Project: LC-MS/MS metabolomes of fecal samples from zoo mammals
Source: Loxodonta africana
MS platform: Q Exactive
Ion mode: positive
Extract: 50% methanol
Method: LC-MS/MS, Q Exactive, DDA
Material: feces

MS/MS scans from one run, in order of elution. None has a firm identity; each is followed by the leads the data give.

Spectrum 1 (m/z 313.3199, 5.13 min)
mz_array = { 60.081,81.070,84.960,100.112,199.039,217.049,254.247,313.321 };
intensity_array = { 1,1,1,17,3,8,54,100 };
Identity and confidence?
Ion formula probably C19H41N2O+.

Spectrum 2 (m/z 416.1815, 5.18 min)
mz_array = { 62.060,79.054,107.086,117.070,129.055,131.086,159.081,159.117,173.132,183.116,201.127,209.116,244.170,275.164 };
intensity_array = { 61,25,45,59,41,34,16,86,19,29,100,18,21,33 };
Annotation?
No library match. Tentative formulas, best first: C19H31NO7P+ 0.19. Precursor loses C2H8NO4P to 275.164. By mass alone: 159.117 C12H15+, 117.070 C9H9+, 62.060 C2H8NO+.

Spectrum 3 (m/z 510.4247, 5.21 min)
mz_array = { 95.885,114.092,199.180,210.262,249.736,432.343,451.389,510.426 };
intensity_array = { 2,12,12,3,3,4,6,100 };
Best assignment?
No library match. Tentative formulas, best first: C29H56N3O4+ 0.45. By mass alone: 114.092 C6H12NO+.

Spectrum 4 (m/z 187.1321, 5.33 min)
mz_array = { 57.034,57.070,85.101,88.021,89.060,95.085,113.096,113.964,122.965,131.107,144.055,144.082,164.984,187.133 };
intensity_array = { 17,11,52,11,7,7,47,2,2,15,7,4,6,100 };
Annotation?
[M+H-H2O]+ of C10H20O4; best candidate, uncertain: [(2R)-2,3-dihydroxypropyl] heptanoate, CCCCCCC(=O)OCC(O)CO.
Structure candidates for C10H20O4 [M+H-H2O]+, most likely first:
  [(2R)-2,3-dihydroxypropyl] heptanoate, CCCCCCC(=O)OCC(O)CO: 0.51
  1,3-dihydroxypropan-2-yl heptanoate, CCCCCCC(=O)OC(CO)CO: 0.05
  none of these: 0.44

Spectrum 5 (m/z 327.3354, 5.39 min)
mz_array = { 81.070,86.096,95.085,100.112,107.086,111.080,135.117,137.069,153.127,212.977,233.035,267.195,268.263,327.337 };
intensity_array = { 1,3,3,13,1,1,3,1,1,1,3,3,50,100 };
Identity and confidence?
Ion C20H43N2O+, likely [M+H]+ of C20H42N2O; structure open.

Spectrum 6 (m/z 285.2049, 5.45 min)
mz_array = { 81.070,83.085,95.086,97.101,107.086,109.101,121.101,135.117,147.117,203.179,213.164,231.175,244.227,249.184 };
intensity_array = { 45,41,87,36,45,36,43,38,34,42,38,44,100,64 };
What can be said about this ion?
The ion is C16H29O4+.

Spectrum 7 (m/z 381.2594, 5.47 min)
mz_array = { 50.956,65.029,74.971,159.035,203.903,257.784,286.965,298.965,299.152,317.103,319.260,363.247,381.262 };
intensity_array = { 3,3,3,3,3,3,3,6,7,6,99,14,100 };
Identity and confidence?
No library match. No confident formula.

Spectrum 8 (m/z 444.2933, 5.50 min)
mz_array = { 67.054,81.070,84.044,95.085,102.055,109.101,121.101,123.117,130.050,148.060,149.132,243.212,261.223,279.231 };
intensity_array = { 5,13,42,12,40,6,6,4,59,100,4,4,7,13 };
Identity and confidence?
[M+H]+ of C23H41NO7; a weak lead is 2-(17-carboxyheptadecanoylamino)pentanedioic acid, O=C(O)CCCCCCCCCCCCCCCCC(=O)NC(CCC(=O)O)C(=O)O or something close to it. Class: Carboxylic acids and derivatives.
Structure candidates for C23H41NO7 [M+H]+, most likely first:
  2-(17-carboxyheptadecanoylamino)pentanedioic acid, O=C(O)CCCCCCCCCCCCCCCCC(=O)NC(CCC(=O)O)C(=O)O: 0.17
  O=C(O)CCC(NC(=O)CCCCCCCC1OC1CCCCCCCCO)C(=O)O (in silico): 0.05
  CCCCCCC(O)CC1OC1CCCCCCCC(=O)NC(CCC(=O)O)C(=O)O (in silico): 0.04
  none of these: 0.74
